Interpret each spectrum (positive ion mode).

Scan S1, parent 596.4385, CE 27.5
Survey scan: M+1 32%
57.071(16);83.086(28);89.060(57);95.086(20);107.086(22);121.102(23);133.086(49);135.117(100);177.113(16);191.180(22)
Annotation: Best ion formula, uncertain: C30H62NO10+. Elutes at 13.5 min.
Peak formulas, by exact mass: 57.071 C4H9+; 83.086 C6H11+; 89.060 C4H9O2+; 95.086 C7H11+; 107.086 C8H11+; 133.086 C6H13O3+; 177.113 C8H17O4+; 191.180 C14H23+

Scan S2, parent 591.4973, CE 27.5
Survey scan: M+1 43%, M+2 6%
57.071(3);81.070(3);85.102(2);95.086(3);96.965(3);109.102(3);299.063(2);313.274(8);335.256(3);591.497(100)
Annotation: Likely formula C35H68O5 ([M+Na]+, ion C35H68NaO5+). Elutes at 13.6 min.
Peak formulas, by exact mass: 57.071 C4H9+; 81.070 C6H9+; 85.102 C6H13+; 95.086 C7H11+; 109.102 C8H13+; 313.274 C19H37O3+; 335.256 C19H36NaO3+; 591.497 C35H68NaO5+ precursor

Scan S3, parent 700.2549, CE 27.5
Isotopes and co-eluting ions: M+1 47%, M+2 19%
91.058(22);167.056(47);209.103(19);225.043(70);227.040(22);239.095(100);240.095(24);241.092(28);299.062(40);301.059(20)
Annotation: Likely siloxane background ion. This scan alone may not settle the call. Elutes at 13.5 min.

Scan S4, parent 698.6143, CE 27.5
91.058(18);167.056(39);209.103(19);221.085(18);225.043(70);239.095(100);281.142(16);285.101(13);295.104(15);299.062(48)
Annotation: No confident match or formula. The spectrum may be mixed. Elutes at 13.5 min.

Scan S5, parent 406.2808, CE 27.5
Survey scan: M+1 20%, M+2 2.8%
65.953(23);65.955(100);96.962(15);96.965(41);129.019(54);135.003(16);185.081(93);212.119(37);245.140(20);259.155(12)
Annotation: The ion is C20H40NO7+. This scan alone may not settle the call. Some main peaks are unassigned, so the spectrum may be mixed. Elutes at 13.6 min.

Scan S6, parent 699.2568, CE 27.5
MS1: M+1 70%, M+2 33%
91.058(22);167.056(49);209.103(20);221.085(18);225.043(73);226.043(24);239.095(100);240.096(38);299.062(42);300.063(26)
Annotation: No annotation. Elutes at 13.5 min.

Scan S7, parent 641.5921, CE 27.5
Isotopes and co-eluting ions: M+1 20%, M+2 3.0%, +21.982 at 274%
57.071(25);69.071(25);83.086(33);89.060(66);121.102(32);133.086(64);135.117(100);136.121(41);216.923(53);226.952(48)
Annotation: Low-mass fragments fit 133.086 C6H13O3+, 89.060 C4H9O2+, 83.086 C6H11+, 69.071 C5H9+, 57.071 C4H9+. Commonly read as 133.086 (polyethylene glycol unit), 89.060 (polyethylene glycol unit), though other structures fit. Elutes at 13.6 min.

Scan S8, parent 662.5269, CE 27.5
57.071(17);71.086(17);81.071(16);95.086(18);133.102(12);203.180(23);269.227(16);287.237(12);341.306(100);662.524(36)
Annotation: Tentative formulas, best first: C42H68N3O3+, score 0.40. Low-mass fragments fit 133.102 C10H13+, 95.086 C7H11+, 81.071 C6H9+, 71.086 C5H11+. The spectrum may be mixed. Elutes at 13.5 min.

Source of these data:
Source: Homo sapiens
Acquired on: Thermo Q Exactive Orbitrap
Preparation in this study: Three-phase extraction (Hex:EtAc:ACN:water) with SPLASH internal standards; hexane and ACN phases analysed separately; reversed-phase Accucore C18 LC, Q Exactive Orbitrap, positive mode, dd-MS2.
Clinical group: healthy
Extract: hexane phase (neutral lipids)
Material: adipose tissue
Sample: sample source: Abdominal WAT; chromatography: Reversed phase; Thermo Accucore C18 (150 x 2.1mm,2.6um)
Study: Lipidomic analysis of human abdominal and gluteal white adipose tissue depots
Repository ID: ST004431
